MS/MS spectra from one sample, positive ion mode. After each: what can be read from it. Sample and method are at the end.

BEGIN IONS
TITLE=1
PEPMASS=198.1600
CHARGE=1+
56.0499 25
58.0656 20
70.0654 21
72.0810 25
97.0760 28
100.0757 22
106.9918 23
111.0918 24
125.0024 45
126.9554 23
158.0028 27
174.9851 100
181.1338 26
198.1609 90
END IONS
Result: Neutral losses: NH3 to 181.1338. Ion formula probably C10H20N3O+. This spectrum alone may not be enough to confirm it. Estimated probability 0.81. tR 0.0 min.

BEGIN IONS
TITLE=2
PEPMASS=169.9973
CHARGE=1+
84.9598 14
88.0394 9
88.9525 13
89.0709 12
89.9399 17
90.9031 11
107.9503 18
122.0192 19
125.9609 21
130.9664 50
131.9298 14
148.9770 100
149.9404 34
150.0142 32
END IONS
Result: Reads as inorganic or metal-containing ion. Estimated probability 0.80. tR 0.2 min.

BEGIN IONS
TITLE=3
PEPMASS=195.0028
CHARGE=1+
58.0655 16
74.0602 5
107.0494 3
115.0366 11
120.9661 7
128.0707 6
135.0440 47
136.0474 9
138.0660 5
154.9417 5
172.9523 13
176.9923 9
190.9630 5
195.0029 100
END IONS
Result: Neutral losses: H2O to 176.9923, HPO3 to 115.0366. Composition C3H9NaO6P+; not identified further. May be an in-source fragment. tR 0.3 min.

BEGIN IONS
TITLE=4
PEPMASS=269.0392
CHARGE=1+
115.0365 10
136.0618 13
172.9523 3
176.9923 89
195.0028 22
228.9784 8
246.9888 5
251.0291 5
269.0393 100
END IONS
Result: Tentatively glycero-3-phospho-(1'-glycerol), O=P(O)(OCC(O)CO)OCC(O)CO (C6H15O8P, [M+Na]+). Estimated probability 0.50. tR 0.3 min.
Candidates for C6H15O8P [M+Na]+, with the chance of each: glycero-3-phospho-(1'-glycerol), O=P(O)(OCC(O)CO)OCC(O)CO, p=50%; bis(1,3-dihydroxypropan-2-yl) hydrogen phosphate, O=P(O)(OC(CO)CO)OC(CO)CO, p=7%; O=P(O)(OCC(O)CO)OC(CO)CO, p=4%; other, p=39%

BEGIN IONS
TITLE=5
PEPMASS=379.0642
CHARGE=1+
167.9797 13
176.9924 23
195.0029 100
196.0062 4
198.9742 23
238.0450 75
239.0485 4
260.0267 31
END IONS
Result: Neutral losses: C2H8NO4P to 238.0450. Ion formula probably C13H21N2O5P2S+. Estimated probability 0.61. tR 0.3 min.

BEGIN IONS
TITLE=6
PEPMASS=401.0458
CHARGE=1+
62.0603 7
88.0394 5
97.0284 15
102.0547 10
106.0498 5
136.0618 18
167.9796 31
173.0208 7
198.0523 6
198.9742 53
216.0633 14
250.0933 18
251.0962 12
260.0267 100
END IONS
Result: Neutral losses: C2H8NO4P to 260.0267. Small ions: 136.0618 C5H6N5+, 106.0498 C3H8NO3+, 102.0547 C4H8NO2+, 97.0284 C5H5O2+, 88.0394 C3H6NO2+, 62.0603 C2H8NO+. Often a marker: 136.0618 (protonated adenine); isomers are possible. tR 0.3 min.

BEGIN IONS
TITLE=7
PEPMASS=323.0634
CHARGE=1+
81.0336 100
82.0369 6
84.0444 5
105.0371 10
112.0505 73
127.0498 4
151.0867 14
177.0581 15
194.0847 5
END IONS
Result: Tentatively Thymidine 5'-monophosphate, Cc1cn(C2CC(O)C(COP(=O)(O)O)O2)c(=O)nc1O (C10H15N2O8P, [M+H]+). Likely class: Pyrimidine nucleotides. Estimated probability 0.58. tR 0.4 min.
Candidates for C10H15N2O8P [M+H]+, with the chance of each: Thymidine 5'-monophosphate, Cc1cn(C2CC(O)C(COP(=O)(O)O)O2)c(=O)nc1O, p=58%; Cc1cn(C2CC(OP(=O)(O)O)C(CO)O2)c(=O)[nH]c1=O, p=13%; COc1ccn(C2CC(O)C(COP(=O)(O)O)O2)c(=O)n1, p=4%; other, p=25%

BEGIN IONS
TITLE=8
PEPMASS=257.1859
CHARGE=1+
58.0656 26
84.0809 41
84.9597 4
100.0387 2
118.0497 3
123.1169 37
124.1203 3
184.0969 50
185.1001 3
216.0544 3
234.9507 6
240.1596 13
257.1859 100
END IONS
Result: Neutral losses: NH3 to 240.1596. [M+H]+ of C13H24N2O3, probably CC1(C)CC(NC(=O)CCC(=O)O)CC(C)(C)N1. Estimated probability 0.71. tR 0.4 min.
Candidates for C13H24N2O3 [M+H]+, with the chance of each: CC1(C)CC(NC(=O)CCC(=O)O)CC(C)(C)N1, p=71%; other, p=29%

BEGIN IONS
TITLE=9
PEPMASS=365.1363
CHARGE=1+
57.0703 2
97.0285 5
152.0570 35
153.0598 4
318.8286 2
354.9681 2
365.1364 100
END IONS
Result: Ion formula probably C20H22NaO5+. Another ion of the same compound would help confirm this. tR 0.4 min.

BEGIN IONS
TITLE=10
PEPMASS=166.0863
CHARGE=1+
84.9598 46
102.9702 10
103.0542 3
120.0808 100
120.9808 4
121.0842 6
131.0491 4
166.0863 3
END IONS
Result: Neutral losses: CH2O2 to 120.0808. [M+H]+ of C9H11NO2, probably Phenylalanine, NC(Cc1ccccc1)C(=O)O. Estimated probability 0.83. tR 0.4 min.
Candidates for C9H11NO2 [M+H]+, with the chance of each: Phenylalanine, NC(Cc1ccccc1)C(=O)O, p=83%; other, p=17%

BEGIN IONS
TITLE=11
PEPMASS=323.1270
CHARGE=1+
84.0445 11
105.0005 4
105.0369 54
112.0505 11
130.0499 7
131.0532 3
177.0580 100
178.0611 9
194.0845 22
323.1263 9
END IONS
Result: Neutral losses: C5H7NO3 to 194.0845. Small ions: 130.0499 C5H8NO3+, 112.0505 C4H6N3O+, 84.0445 C4H6NO+. Formula candidates: C12H23N2O6S+ 0.38. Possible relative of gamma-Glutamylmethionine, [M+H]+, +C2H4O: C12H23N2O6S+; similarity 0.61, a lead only. tR 0.5 min.

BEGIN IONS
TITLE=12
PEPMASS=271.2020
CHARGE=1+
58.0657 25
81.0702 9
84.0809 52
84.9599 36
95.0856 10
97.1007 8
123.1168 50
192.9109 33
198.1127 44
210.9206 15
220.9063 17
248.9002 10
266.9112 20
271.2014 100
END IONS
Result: Small ions: 123.1168 C9H15+, 97.1007 C7H13+, 95.0856 C7H11+, 84.0809 C5H10N+, 81.0702 C6H9+, 58.0657 C3H8N+. Often a marker: 84.0809 (lysine or pipecolate immonium); isomers are possible. Formula candidates: C14H27N2O3+ 0.65. The first would be C14H26N2O3 as [M+H]+. tR 0.5 min.

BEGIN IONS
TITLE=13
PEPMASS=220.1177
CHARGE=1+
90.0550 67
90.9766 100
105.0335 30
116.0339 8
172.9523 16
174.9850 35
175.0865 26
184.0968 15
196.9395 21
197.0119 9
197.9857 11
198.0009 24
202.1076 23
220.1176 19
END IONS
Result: Neutral losses: H2O to 202.1076, 2 H2O to 184.0968. Ion formula probably C9H18NO5+. Some main peaks are unassigned, so the spectrum may be mixed. tR 0.6 min.

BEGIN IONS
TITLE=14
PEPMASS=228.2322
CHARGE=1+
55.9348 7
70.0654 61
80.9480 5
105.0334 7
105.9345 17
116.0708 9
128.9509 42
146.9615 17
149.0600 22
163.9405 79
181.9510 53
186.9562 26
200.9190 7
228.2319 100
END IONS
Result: Reads as inorganic or metal-containing ion. Estimated probability 0.80. tR 0.8 min.

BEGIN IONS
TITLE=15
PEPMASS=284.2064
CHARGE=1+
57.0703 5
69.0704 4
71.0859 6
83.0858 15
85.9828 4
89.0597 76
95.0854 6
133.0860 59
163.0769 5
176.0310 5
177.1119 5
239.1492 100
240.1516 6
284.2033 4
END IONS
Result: Neutral losses: C2H7N to 239.1492. Tentatively 3,6,9,12,15-Pentaoxaheptadecan-1-ol, CCOCCOCCOCCOCCOCCO (C12H26O6, [M+NH4]+). Likely class: Organooxygen compounds. Estimated probability 0.53. tR 1.0 min.
Candidates for C12H26O6 [M+NH4]+, with the chance of each: 3,6,9,12,15-Pentaoxaheptadecan-1-ol, CCOCCOCCOCCOCCOCCO, p=53%; other, p=47%

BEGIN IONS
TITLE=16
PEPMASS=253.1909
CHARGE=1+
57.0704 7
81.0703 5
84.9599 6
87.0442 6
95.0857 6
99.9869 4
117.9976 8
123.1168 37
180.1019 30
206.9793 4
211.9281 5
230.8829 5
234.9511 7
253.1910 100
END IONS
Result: Ion formula probably C14H25N2O2+. Estimated probability 0.60. tR 1.2 min.

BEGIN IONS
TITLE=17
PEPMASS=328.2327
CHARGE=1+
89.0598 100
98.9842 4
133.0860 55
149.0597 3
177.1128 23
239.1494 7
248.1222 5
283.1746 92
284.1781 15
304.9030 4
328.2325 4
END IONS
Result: Neutral losses: C2H7N to 283.1746. Tentatively CCOCCOCCOCCOCCOCCOCCO (C14H30O7, [M+NH4]+). Likely class: Organooxygen compounds. Estimated probability 0.62. tR 1.5 min.
Candidates for C14H30O7 [M+NH4]+, with the chance of each: CCOCCOCCOCCOCCOCCOCCO, p=62%; other, p=38%

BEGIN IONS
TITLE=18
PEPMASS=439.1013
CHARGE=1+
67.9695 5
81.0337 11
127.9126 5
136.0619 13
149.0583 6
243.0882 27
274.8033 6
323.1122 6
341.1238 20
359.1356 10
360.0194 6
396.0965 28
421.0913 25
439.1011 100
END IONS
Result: Neutral losses: H2O to 421.0913, HNCO to 396.0965, HPO3 to 359.1356, H3PO4 to 341.1238. Ion C17H20N4O8P+, likely [M+H]+ of C17H19N4O8P; structure open. Likely class: Pteridines and derivatives. Estimated probability 0.87. tR 1.6 min.
Candidates, with the chance of each: Cc1cc2nc3c(O)nc(=O)nc-3n(CC(O)C(O)C3COP(=O)(O)O3)c2cc1C as [M+H]+, p=16%; flavin mononucleotide, Cc1cc2nc3c(O)nc(=O)nc-3n(CC(O)C(O)C(O)COP(=O)(O)O)c2cc1C as [M+H-H2O]+, p=4%; other, p=80%

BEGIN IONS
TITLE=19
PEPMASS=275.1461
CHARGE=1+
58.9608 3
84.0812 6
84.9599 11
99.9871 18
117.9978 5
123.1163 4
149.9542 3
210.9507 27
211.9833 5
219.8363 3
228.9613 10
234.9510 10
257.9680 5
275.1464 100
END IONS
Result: Small ions: 123.1163 C9H15+. tR 1.7 min.

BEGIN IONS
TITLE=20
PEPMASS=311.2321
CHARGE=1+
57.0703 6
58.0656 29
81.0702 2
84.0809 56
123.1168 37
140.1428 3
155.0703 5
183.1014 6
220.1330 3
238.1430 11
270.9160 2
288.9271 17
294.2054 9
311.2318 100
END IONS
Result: Neutral losses: NH3 to 294.2054. Small ions: 155.0703 C8H11O3+, 123.1168 C9H15+, 84.0809 C5H10N+, 58.0656 C3H8N+, 57.0703 C4H9+. Often a marker: 84.0809 (lysine or pipecolate immonium); isomers are possible. Formula candidates: C17H31N2O3+ 0.88. The first would be C17H30N2O3 as [M+H]+. tR 1.8 min.

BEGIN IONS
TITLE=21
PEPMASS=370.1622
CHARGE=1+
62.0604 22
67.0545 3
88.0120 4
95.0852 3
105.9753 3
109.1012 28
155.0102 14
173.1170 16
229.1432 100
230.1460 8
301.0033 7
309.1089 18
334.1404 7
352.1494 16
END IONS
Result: Neutral losses: C2H8NO4P to 229.1432. Ion C14H29NO8P+, likely [M+H]+ of C14H28NO8P; structure open. Likely class: Glycerophospholipids. Estimated probability 0.97. tR 1.9 min.

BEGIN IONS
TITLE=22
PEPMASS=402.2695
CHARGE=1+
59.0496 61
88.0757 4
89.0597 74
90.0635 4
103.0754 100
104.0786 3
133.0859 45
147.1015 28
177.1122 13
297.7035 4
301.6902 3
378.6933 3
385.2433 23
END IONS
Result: Neutral losses: NH3 to 385.2433. [M+NH4]+ of C17H36O9, probably COCCOCCOCCOCCOCCOCCOCCOCCO. Likely class: Organooxygen compounds. Estimated probability 0.75. tR 2.0 min.
Candidates for C17H36O9 [M+NH4]+, with the chance of each: COCCOCCOCCOCCOCCOCCOCCOCCO, p=75%; other, p=25%

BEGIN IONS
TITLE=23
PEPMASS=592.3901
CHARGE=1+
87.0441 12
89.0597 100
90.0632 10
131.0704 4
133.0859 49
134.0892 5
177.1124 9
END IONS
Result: Ion C26H58NO13+, likely [M+NH4]+ of C26H54O13; structure open. Likely class: Organooxygen compounds. Estimated probability 0.76. tR 2.1 min.
Candidates for C26H54O13 [M+NH4]+, with the chance of each: CCOCCOCCOCCOCCOCCOCCOCCOCCOCCOCCOCCOCCO, p=43%; OCCOCCOCCOCCOCCOCCCCOCCOCCOCCOCCOCCOCCO, p=5%; other, p=52%

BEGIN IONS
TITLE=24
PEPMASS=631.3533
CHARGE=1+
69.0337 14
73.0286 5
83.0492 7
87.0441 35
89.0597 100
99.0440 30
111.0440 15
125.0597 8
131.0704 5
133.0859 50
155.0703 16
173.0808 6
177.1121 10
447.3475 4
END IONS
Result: Ion C28H55O15+, likely [M+H]+ of C28H54O15; structure open. Estimated probability 0.86. tR 2.1 min.
Candidates for C28H54O15 [M+H]+, with the chance of each: OCCOCCOCCOCCOCCOCCOC1COC2C(OCCOCCOCCOCCOCCO)COC12 (in silico), p=17%; other, p=83%

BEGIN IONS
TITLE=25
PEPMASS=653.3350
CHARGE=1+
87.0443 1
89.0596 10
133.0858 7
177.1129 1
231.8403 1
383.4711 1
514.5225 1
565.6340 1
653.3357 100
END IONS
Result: Ion C28H54NaO15+, likely [M+Na]+ of C28H54O15; structure open. Another ion of the same compound would help confirm this. Estimated probability 0.90. tR 2.1 min.

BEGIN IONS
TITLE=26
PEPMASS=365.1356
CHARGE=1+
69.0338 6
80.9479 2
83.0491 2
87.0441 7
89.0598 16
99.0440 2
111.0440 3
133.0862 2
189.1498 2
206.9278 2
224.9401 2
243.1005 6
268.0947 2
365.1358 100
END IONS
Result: [M+Na]+ of C20H22O5; a weak lead is Di(propylene glycol) dibenzoate, CC(COCC(C)OC(=O)c1ccccc1)OC(=O)c1ccccc1 or something close to it. Another ion of the same compound would help confirm this. Estimated probability 0.64. tR 2.2 min.

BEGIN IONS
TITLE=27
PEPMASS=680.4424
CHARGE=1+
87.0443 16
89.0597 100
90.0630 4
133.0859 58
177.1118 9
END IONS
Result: Ion C30H66NO15+, likely [M+NH4]+ of C30H62O15; structure open. Likely class: Organooxygen compounds. Estimated probability 0.87. tR 2.2 min.
Candidates for C30H62O15 [M+NH4]+, with the chance of each: CCOCCOCCOCCOCCOCCOCCOCCOCCOCCOCCOCCOCCOCCOCCO, p=43%; OCCOCCOCCOCCOCCOCCOCCCCOCCOCCOCCOCCOCCOCCOCCO, p=17%; other, p=40%

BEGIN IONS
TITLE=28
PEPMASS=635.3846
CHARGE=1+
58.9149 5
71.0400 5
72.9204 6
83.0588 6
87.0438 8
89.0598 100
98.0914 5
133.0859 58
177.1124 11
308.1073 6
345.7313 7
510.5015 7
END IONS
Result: [M+H]+ of C28H58O15, probably HO-PEG14-OH, OCCOCCOCCOCCOCCOCCOCCOCCOCCOCCOCCOCCOCCOCCO. Likely class: Organooxygen compounds. Estimated probability 0.81. tR 2.2 min.
Candidates for C28H58O15 [M+H]+, with the chance of each: HO-PEG14-OH, OCCOCCOCCOCCOCCOCCOCCOCCOCCOCCOCCOCCOCCOCCO, p=81%; other, p=19%

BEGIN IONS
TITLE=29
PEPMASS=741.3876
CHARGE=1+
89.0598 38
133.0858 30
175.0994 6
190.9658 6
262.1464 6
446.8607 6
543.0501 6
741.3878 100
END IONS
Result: Ion C32H62NaO17+, likely [M+Na]+ of C32H62O17; structure open. Another ion of the same compound would help confirm this. Estimated probability 0.82. tR 2.2 min.

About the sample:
Organism: Leptospira
Instrument: Q Exactive
Preparation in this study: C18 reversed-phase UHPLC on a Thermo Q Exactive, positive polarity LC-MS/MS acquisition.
Medium: EMJH medium
Method: C18 RP-UHPLC Q Exactive positive mode
